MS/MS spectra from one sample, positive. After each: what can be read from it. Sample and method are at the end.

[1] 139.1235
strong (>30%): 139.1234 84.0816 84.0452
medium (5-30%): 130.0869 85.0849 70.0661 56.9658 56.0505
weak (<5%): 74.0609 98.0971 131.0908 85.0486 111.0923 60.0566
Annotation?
Tentative composition C8H15N2+. Retention time: 0.6 min.

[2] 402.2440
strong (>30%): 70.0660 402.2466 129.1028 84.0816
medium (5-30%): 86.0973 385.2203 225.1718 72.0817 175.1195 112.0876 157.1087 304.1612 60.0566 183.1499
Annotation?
By mass alone: 157.1087 C6H13N4O+, 129.1028 C6H13N2O+, 112.0876 C5H10N3+, 86.0973 C5H12N+, 84.0816 C5H10N+, 72.0817 C4H10N+, 70.0660 C4H8N+. Retention time: 0.7 min.

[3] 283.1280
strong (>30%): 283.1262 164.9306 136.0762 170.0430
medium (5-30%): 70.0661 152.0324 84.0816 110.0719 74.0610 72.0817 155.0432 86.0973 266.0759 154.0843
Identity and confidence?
Tentative composition C11H20N2NaO5+. Confidence 0.54. Retention time: 0.7 min.
Peak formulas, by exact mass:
283.1262: precursor
170.0430: C5H9NNaO4+ (loss of C6H11NO)
155.0432: C4H8N2NaO3+ (loss of C7H12O2)
154.0843: C6H13NNaO2+ (loss of C5H7NO3)
152.0324: C5H7NNaO3+ (loss of C6H13NO2)
136.0762: C8H10NO+ (loss of C3H10NNaO4)
86.0973: C5H12N+ (loss of C6H8NNaO5)
84.0816: C5H10N+ (loss of C6H10NNaO5)
74.0610: C3H8NO+
72.0817: C4H10N+
70.0661: C4H8N+

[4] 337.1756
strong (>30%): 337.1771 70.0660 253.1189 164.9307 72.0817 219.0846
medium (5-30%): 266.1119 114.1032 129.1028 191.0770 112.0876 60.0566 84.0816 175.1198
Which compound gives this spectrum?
By mass alone: 129.1028 C6H13N2O+, 114.1032 C5H12N3+, 84.0816 C5H10N+, 72.0817 C4H10N+, 70.0660 C4H8N+. Retention time: 0.7 min.

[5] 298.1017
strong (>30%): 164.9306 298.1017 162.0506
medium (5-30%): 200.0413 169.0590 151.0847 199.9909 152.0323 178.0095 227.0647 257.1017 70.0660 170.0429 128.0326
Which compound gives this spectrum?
Precursor loses C5H7NO3 to 169.0590. By mass alone: 70.0660 C4H8N+. Retention time: 0.7 min.

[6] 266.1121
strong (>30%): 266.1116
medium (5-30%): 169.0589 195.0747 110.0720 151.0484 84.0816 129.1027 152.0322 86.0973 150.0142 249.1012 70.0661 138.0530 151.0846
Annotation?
Tentative composition C10H17N3NaO4+. Confidence 0.59. Retention time: 0.7 min.
Peak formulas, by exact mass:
266.1116: precursor
195.0747: C7H12N2NaO3+ (loss of C3H5NO)
169.0589: C5H10N2NaO3+ (loss of C5H7NO)
152.0322: C5H7NNaO3+ (loss of C5H10N2O)
151.0846: C6H12N2NaO+ (loss of C4H5NO3)
151.0484: C5H8N2NaO2+ (loss of C5H9NO2)
138.0530: C5H9NNaO2+ (loss of C5H8N2O2)
129.1027: C6H13N2O+ (loss of C4H4NNaO3)
110.0720: C5H8N3+ (loss of C5H9NaO4)
86.0973: C5H12N+ (loss of C5H5N2NaO4)
84.0816: C5H10N+ (loss of C5H7N2NaO4)
70.0661: C4H8N+ (loss of C6H9N2NaO4)

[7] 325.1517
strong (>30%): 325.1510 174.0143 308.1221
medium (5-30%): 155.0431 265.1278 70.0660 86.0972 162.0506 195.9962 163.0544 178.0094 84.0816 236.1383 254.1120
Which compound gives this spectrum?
Tentative composition C14H21N4O5+. Another ion of the same compound would help confirm this. Confidence 0.52. Retention time: 0.7 min.
Peak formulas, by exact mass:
325.1510: precursor
174.0143: C4H4N3O5+ (loss of C10H17N)
162.0506: C4H8N3O4+ (loss of C10H13NO)
86.0972: C5H12N+
84.0816: C5H10N+
70.0660: C4H8N+

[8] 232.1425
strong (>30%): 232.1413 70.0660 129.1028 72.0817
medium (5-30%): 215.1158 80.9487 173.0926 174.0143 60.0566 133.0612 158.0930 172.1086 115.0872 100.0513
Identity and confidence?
Likely formula C8H17N5O3 ([M+H]+, ion C8H18N5O3+). Class: Carboxylic acids and derivatives. Confidence 0.83. Retention time: 0.6 min.
Peak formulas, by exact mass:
232.1413: precursor
173.0926: C7H13N2O3+ (loss of CH5N3)
172.1086: C7H14N3O2+ (loss of CH4N2O)
158.0930: C6H12N3O2+ (loss of C2H6N2O)
133.0612: C4H9N2O3+ (loss of C4H9N3)
129.1028: C6H13N2O+ (loss of C2H5N3O2)
115.0872: C5H11N2O+ (loss of C3H7N3O2)
100.0513: C3H6N3O+ (loss of C5H12N2O2)
72.0817: C4H10N+ (loss of C4H8N4O3)
70.0660: C4H8N+ (loss of C4H10N4O3)

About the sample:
Organism or sample type: Bacteroides thetaiotaomicron
MS platform: Q Exactive
Sample metadata: time: 6 h; extract: methanol-water 1:1; treatment: no chemical mixture (control); method: C18 reverse phase, positive ESI, Q Exactive; strain: VPI-5482
Data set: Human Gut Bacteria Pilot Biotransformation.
